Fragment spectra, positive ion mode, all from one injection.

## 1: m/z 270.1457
strong: 70.098	270.146 [precursor] | medium: 60.045	188.093 [C9H10N5+ loss of C4H6N2]	229.120 [C11H13N6+ loss of C2H3N]	229.236 | weak: 57.071 [C4H9+]	71.086 [C5H11+]	81.045 [C4H5N2+]	95.060 [C5H7N2+]	106.040 [C5H4N3+]	110.071 [C5H8N3+]	120.055 [C6H6N3+]	122.071 [C6H8N3+]	134.072 [C7H8N3+]	147.067 [C7H7N4+]	149.083 [C7H9N4+]
Annotation: Ion formula probably C13H16N7+. This scan alone may not settle the call. Elutes at 11.4 min.

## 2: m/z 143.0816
strong: 85.029 [C4H5O2+ loss of C2H6N2]	102.128 | medium: 59.061 [C2H7N2+ loss of C4H4O2]	60.045 [C2H6NO+ loss of C4H5NO]	60.082 [C3H10N+ loss of C3HNO2]	70.066 [C4H8N+ loss of C2H3NO2]	72.081 [C4H10N+ loss of C2HNO2]	85.040 [C3H5N2O+ loss of C3H6O]	86.097	98.060 [C5H8NO+ loss of CH3NO]	98.097	111.079	112.051 | weak: 55.055	56.050 [C3H6N+ loss of C3H5NO2]	57.034 [C3H5O+ loss of C3H6N2O]	57.071	58.053	58.066 [C3H8N+ loss of C3H3NO2]	60.056	69.045 [C3H5N2+ loss of C3H6O2]	72.973	74.060	76.027	88.039	88.076 [C4H10NO+ loss of C2HNO]	100.113	102.066	107.079	110.071	120.965	121.966	126.055 [C6H8NO2+ loss of NH3]
Annotation: Composition C6H11N2O2+; not identified further. Elutes at 11.4 min.

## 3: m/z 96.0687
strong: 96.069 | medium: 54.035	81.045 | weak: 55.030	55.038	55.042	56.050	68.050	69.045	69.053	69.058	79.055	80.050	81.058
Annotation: Fragments with one fitting formula: 81.045 C4H5N2+, 69.045 C3H5N2+, 68.050 C4H6N+, 56.050 C3H6N+, 55.030 C2H3N2+, 54.035 C3H4N+. No formula scored well. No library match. Elutes at 11.4 min.

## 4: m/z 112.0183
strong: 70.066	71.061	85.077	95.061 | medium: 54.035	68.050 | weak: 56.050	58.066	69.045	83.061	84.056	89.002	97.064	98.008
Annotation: No formula scored well. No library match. Elutes at 11.5 min.

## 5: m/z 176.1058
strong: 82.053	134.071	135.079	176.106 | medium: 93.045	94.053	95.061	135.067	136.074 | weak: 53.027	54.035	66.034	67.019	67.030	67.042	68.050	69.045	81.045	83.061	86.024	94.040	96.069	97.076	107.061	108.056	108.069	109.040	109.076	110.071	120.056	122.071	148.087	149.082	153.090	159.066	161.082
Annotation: Fragments with one fitting formula: 135.067 C6H7N4+, 134.071 C7H8N3+, 120.056 C6H6N3+, 107.061 C6H7N2+, 68.050 C4H6N+, 66.034 C4H4N+. No formula scored well. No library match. Elutes at 11.5 min.

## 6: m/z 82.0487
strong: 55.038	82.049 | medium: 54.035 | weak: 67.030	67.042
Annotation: Losses from the precursor: HCN to 55.038. No formula scored well. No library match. Elutes at 11.5 min.

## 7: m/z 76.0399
strong: 59.037	76.040 [precursor] | weak: 58.029 [C2H4NO+ loss of H2O]	58.066
Annotation: Ion formula probably C2H6NO2+. Elutes at 11.5 min.
Structure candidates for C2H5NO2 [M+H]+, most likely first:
- N,N-dihydroxyethenamine, C=CN(O)O: 11%
- Glycine, NCC(=O)O: 8%
- Nitroethane, CC[N+](=O)[O-]: 6%
- 2-hydroxyacetamide, NC(=O)CO: 5%
- Acetohydroxamic acid, CC(=O)NO: 4%
- not listed: 66%

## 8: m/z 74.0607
strong: 74.061 [precursor] | medium: 56.050 [C3H6N+ loss of H2O] | weak: 57.034 [C3H5O+ loss of NH3]	58.066	59.074
Annotation: Composition C3H8NO+; not identified further. Elutes at 11.5 min.
Structure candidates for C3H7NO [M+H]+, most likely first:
- N-Methylacetamide, CNC(C)=O: 17%
- Acetone oxime, CC(C)=NO: 7%
- 3-methylaziridin-2-ol, CC1NC1O: 4%
- Oxazolidine, C1COCN1: 3%
- not listed: 69%

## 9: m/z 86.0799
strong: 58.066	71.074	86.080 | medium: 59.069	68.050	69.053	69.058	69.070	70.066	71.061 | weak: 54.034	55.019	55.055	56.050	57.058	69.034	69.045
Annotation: Losses from the precursor: NH3 to 69.053. No formula scored well. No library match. Elutes at 11.5 min.

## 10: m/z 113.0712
strong: 83.061 [C4H7N2+ loss of CH2O] | weak: 54.035 [C3H4N+ loss of C2H5NO]	56.050	58.066	60.045 [C2H6NO+ loss of C3H3N]	68.050	69.034	70.029	70.066 [C4H8N+ loss of HNCO]	71.061	72.081	86.060	95.061 [C5H7N2+ loss of H2O]	96.081	113.071 [precursor]
Annotation: Ion C5H9N2O+, likely [M+H]+ of C5H8N2O; structure open. Elutes at 11.5 min.

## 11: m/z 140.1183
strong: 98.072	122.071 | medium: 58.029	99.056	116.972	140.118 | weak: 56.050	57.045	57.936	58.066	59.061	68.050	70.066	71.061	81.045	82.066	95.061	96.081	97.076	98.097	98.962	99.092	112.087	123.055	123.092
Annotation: Composition C7H14N3+; not identified further. Elutes at 11.5 min.

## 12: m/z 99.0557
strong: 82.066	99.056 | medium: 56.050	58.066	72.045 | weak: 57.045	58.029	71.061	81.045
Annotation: Ion C4H7N2O+, likely [M+H]+ of C4H6N2O; structure open. Elutes at 11.6 min.

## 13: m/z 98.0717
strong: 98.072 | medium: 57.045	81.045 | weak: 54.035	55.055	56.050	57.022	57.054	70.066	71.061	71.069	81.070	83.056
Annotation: Losses from the precursor: NH3 to 81.045, HCN to 71.061. Tentative formulas, best first: C4H8N3+, score 0.90. If right, neutral C4H7N3, [M+H]+. If C4H8N3+: assigned ions: 81.045 C4H5N2+, 71.061 C3H7N2+, 57.045 C2H5N2+, 56.050 C3H6N+, 54.035 C3H4N+. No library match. Elutes at 11.6 min.

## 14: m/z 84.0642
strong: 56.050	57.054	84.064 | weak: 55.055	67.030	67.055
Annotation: Losses from the precursor: HCN to 57.054. No formula scored well. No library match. Elutes at 11.6 min.

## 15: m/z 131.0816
strong: 57.071 [C4H9+ loss of CH2N2O2]	58.074	85.076 [C4H9N2+ loss of CH2O2] | medium: 59.061 [C2H7N2+ loss of C3H4O2]	72.081 [C4H10N+ loss of CHNO2]	73.085	74.097	75.100	85.048	89.071 [C3H9N2O+ loss of C2H2O]	95.061 [C5H7N2+ loss of 2 H2O]	98.048	105.848	131.083 [precursor] | weak: 72.090
Annotation: Ion C5H11N2O2+, likely [M+H]+ of C5H10N2O2; structure open. Elutes at 11.6 min.

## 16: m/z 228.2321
strong: 228.232 [precursor] | medium: 60.045 [C2H6NO+] | weak: 55.055 [C4H7+]	57.071 [C4H9+]	67.055 [C5H7+]	69.070 [C5H9+]	71.086 [C5H11+]	74.061	81.070 [C6H9+]	83.086 [C6H11+]	85.102 [C6H13+]	90.977	91.980	93.070	95.086 [C7H11+]	97.101 [C7H13+]	100.957	109.101 [C8H13+]	110.071	116.952	117.960	118.967	119.086	119.975	123.117	133.101	134.962	141.983	142.991	145.954	146.071	163.965	175.148	186.981	187.097	193.158
Annotation: Ion C14H30NO+, likely [M+H]+ of C14H29NO; structure open. Elutes at 11.7 min.
Structure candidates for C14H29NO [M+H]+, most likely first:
- Tetradecanamide, CCCCCCCCCCCCCC(N)=O: 15%
- N-dodecylacetamide, CCCCCCCCCCCCNC(C)=O: 7%
- not listed: 78%

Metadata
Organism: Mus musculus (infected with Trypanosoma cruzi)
Acquired on: Q Exactive
Run details: method: polar C18, positive mode, Q Exactive; material: blood plasma; latitude and longitude as deposited: 35.19 N, 97.44 W; treatment: untreated; health: chronic Chagas disease; extract: methanol (100%)
Study: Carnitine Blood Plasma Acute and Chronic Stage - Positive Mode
